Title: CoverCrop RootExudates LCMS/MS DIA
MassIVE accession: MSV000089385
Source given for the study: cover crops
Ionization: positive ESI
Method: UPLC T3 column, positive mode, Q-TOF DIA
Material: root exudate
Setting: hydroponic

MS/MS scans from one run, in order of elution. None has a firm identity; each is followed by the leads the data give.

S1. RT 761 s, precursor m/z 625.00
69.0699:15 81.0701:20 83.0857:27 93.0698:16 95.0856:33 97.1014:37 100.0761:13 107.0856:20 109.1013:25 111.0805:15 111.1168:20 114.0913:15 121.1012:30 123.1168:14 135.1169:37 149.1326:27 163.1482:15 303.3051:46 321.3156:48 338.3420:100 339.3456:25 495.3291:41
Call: Reads as siloxane background ion. A better scan would help confirm this.

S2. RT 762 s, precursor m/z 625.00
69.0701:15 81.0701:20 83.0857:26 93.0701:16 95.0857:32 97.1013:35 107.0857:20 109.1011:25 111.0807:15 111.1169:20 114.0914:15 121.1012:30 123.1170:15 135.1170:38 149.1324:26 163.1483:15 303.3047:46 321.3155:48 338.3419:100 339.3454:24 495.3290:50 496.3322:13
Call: Reads as siloxane background ion. A better scan would help confirm this.

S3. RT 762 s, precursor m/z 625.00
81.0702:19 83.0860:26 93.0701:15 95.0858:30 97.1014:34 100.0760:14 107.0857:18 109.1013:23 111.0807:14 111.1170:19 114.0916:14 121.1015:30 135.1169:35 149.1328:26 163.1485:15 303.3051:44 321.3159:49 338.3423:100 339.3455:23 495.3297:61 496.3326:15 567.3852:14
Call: Reads as siloxane background ion. A better scan would help confirm this.

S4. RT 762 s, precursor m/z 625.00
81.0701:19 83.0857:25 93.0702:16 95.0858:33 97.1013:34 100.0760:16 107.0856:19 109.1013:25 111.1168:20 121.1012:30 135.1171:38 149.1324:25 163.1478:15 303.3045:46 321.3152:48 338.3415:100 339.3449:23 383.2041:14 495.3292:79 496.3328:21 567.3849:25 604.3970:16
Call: Reads as siloxane background ion. A better scan would help confirm this.

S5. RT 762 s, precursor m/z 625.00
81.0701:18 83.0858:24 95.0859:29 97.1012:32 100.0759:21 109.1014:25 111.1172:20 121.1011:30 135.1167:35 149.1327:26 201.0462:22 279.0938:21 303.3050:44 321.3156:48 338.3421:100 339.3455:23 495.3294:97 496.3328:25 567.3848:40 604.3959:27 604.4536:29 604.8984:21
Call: Reads as siloxane background ion. A better scan would help confirm this.

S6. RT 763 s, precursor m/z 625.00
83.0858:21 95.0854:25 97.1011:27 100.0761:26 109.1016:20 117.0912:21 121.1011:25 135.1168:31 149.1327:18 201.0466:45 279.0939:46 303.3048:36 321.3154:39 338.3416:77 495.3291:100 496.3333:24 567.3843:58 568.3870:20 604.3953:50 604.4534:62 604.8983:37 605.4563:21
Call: Reads as siloxane background ion. A better scan would help confirm this.

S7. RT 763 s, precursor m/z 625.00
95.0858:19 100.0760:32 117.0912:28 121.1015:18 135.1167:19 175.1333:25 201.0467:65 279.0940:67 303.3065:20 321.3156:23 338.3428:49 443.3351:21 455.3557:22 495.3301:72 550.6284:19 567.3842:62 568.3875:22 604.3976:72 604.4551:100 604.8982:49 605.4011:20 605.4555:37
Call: Reads as siloxane background ion. A better scan would help confirm this.

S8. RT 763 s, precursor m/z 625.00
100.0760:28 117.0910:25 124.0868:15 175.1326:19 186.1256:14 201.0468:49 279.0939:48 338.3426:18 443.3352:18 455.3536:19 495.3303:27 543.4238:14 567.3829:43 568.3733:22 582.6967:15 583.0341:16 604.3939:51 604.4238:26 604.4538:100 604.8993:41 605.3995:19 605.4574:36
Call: Reads as siloxane background ion. A better scan would help confirm this.

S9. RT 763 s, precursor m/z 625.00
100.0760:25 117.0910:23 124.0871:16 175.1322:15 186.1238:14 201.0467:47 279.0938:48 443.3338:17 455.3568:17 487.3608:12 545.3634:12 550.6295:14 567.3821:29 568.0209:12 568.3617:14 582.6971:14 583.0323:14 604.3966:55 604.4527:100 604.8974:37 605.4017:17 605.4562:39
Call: Reads as siloxane background ion. A better scan would help confirm this.

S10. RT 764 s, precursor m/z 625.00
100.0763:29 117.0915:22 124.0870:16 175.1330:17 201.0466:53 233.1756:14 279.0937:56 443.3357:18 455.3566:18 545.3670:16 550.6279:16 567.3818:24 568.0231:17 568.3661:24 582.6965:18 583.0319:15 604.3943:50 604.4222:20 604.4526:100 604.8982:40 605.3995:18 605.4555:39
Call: Reads as siloxane background ion. A better scan would help confirm this.

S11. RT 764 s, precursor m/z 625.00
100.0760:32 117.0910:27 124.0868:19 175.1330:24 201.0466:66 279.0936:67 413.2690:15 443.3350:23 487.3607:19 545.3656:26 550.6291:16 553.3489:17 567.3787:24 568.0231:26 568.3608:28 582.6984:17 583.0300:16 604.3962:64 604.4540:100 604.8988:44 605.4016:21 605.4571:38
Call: Reads as siloxane background ion. A better scan would help confirm this.

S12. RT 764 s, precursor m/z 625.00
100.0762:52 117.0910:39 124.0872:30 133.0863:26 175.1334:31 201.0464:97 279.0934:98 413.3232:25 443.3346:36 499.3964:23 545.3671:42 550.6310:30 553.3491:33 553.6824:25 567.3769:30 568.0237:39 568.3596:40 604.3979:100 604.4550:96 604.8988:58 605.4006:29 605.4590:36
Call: Reads as siloxane background ion. A better scan would help confirm this.

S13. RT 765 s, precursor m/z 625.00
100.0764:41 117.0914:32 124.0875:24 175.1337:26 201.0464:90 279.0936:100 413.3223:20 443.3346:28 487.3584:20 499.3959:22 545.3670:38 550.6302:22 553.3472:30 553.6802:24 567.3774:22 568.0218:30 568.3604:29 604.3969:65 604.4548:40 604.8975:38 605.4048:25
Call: Reads as siloxane background ion. A better scan would help confirm this.

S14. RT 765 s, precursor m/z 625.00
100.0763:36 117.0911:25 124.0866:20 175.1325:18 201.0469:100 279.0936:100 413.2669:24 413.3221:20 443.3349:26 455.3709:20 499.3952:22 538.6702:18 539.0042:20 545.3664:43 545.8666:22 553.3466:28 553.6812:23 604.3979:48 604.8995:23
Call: Reads as siloxane background ion. A better scan would help confirm this.

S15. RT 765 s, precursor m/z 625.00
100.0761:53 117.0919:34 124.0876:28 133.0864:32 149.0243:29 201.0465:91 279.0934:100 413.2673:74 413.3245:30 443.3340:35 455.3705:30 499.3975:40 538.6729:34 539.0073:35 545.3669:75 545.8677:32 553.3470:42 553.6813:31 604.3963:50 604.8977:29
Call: Reads as siloxane background ion. A better scan would help confirm this.
